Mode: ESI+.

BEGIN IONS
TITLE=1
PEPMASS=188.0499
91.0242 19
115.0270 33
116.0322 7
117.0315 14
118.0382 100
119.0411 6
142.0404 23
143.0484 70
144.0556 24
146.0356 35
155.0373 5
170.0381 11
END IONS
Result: Mass differences fit H2O to 170.0381. Retention time: 0.5 min.

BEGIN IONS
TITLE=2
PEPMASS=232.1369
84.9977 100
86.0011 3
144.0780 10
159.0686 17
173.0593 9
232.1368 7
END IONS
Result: Ranked ion formulas (unconfirmed): C11H22NO2S+, score 0.10. Retention time: 0.6 min.

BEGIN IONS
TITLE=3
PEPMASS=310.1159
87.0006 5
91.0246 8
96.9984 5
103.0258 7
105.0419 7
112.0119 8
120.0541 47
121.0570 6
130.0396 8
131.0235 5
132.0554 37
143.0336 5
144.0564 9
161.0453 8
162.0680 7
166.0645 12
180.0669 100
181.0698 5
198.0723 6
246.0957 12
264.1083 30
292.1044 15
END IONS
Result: Mass differences fit H2O to 292.1044. Small ions: 132.0554 C7H6N3+, 130.0396 C7H4N3+. Retention time: 0.6 min.

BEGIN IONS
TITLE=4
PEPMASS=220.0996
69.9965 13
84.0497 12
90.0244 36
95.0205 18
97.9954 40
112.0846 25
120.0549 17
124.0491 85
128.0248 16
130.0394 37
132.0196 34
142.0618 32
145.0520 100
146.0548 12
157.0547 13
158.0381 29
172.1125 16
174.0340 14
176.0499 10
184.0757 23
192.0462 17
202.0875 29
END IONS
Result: Mass differences fit H2O to 202.0875. Retention time: 0.6 min.

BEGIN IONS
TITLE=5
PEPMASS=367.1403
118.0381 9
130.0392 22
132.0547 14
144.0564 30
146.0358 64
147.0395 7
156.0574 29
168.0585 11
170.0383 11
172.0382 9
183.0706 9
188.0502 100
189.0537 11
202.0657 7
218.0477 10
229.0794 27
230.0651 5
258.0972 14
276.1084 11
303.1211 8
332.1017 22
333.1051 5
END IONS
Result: Mass differences fit H2O + NH3 to 332.1017. Small ions: 130.0392 C7H4N3+. Retention time: 0.7 min.

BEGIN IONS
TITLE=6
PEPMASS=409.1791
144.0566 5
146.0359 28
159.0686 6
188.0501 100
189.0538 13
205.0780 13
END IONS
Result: Unassigned. Retention time: 0.7 min.

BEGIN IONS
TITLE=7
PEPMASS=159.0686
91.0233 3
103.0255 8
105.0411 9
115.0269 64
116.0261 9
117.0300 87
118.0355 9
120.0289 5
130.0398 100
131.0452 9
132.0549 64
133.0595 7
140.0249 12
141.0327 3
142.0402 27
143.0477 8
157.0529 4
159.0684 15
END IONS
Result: Unassigned. Retention time: 0.8 min.

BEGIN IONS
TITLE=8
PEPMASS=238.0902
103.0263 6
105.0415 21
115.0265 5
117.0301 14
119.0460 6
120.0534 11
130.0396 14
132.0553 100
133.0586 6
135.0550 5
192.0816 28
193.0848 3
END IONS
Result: No confident match or formula. Retention time: 0.9 min.

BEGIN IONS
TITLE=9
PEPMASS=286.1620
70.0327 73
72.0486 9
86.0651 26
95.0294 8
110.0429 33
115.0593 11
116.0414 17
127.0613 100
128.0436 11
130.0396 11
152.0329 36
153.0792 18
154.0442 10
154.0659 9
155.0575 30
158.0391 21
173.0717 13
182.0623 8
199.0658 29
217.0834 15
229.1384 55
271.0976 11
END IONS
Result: Small ions: 154.0659 C11H8N+. Retention time: 1.1 min.

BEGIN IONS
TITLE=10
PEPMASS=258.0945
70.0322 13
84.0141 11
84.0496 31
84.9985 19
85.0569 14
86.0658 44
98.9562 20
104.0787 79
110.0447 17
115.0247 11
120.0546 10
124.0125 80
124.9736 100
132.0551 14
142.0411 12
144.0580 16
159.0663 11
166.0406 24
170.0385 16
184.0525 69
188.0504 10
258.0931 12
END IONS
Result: Small ions: 132.0551 C7H6N3+. Retention time: 1.1 min.

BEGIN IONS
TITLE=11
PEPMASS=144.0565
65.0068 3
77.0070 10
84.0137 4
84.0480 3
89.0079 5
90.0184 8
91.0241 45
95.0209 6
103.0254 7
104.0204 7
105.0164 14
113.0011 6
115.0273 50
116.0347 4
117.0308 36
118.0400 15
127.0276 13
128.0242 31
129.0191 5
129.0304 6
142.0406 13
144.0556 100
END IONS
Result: Not annotated. Retention time: 1.2 min.

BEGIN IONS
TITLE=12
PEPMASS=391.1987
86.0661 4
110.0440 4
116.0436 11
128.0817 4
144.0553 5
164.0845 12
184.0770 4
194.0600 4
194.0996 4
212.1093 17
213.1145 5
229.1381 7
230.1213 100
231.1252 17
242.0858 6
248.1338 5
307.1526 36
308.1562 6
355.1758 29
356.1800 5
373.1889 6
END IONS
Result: Mass differences fit 2 H2O to 355.1758. Small ions: 144.0553 C8H6N3+. Retention time: 1.5 min.

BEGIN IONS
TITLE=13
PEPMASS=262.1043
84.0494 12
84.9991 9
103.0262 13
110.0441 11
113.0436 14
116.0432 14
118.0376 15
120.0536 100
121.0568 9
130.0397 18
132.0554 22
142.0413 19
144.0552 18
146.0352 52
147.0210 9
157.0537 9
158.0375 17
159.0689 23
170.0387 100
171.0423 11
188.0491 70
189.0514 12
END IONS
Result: Tentative composition C10H12N7O2+. This scan alone may not settle the call. Some main peaks are unassigned, so the spectrum may be mixed. Retention time: 1.6 min.

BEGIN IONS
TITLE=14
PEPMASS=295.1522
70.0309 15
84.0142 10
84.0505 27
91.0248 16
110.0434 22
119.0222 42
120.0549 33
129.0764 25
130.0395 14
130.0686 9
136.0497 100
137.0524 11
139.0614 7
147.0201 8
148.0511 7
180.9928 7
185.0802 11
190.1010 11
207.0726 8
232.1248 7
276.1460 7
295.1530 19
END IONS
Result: Ranked ion formulas (unconfirmed): C12H19N6O3+, score 0.09. Small ions: 136.0497 C6H6N3O+, 130.0395 C7H4N3+, 120.0549 C6H6N3+. Retention time: 2.1 min.

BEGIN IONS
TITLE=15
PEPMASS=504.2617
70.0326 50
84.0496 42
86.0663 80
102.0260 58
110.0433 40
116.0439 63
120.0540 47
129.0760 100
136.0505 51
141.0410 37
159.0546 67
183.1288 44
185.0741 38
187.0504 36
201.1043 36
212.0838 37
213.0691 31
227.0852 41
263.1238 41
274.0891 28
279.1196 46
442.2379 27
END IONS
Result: Unassigned. Retention time: 2.3 min.

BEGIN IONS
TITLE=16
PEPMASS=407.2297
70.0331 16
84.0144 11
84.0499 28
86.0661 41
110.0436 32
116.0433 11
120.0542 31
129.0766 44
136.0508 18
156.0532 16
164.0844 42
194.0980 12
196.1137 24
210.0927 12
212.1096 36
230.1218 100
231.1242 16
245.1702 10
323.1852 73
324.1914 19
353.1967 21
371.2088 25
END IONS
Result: Mass differences fit 2 H2O to 371.2088, 3 H2O to 353.1967. Retention time: 2.4 min.

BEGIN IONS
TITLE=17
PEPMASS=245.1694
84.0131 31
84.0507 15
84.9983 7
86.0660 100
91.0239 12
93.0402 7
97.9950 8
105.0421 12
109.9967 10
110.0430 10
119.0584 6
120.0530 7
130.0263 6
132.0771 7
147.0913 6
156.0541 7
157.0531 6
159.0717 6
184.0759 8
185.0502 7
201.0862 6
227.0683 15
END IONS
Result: Not annotated. Retention time: 2.5 min.

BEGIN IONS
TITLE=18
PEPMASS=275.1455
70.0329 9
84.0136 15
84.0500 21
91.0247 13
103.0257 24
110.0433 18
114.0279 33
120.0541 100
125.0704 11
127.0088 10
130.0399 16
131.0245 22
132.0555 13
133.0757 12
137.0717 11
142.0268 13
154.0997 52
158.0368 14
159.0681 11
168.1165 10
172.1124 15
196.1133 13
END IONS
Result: Small ions: 133.0757 C8H9N2+. Retention time: 2.6 min.

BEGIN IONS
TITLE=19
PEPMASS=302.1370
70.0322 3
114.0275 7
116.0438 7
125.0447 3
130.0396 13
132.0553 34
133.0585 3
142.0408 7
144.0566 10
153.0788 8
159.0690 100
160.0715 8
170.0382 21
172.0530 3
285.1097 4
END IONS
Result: Small ions: 132.0553 C7H6N3+, 130.0396 C7H4N3+. Retention time: 2.6 min.

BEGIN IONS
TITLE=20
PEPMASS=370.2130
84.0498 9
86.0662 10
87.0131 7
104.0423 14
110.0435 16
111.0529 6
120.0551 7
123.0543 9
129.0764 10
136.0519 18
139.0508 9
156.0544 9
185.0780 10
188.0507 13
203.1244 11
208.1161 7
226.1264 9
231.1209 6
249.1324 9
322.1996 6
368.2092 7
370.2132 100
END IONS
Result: Small ions: 120.0551 C6H6N3+. Retention time: 2.6 min.

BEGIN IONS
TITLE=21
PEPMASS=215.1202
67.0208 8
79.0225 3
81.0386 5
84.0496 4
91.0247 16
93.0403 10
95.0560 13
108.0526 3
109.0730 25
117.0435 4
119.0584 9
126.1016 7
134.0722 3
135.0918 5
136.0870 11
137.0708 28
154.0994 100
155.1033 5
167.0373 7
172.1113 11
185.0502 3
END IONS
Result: No annotation. Retention time: 2.7 min.

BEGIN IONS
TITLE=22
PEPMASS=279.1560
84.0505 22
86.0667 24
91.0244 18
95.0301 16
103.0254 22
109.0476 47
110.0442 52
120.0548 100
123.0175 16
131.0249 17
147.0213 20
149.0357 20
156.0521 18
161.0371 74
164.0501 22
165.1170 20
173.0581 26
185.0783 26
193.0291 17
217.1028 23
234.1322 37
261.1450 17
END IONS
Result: Mass differences fit H2O to 261.1450. Small ions: 120.0548 C6H6N3+. Retention time: 2.8 min.

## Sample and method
Study organism: Several mushrooms species
Mass spectrometer: impact HD
Study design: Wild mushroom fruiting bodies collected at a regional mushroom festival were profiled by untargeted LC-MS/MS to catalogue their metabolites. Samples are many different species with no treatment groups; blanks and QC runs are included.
Extract: methanol
Setting: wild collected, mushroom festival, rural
Material: mushroom fruiting body tissue
Data set: Mount Pisgah Mushrooms 2019 Samples
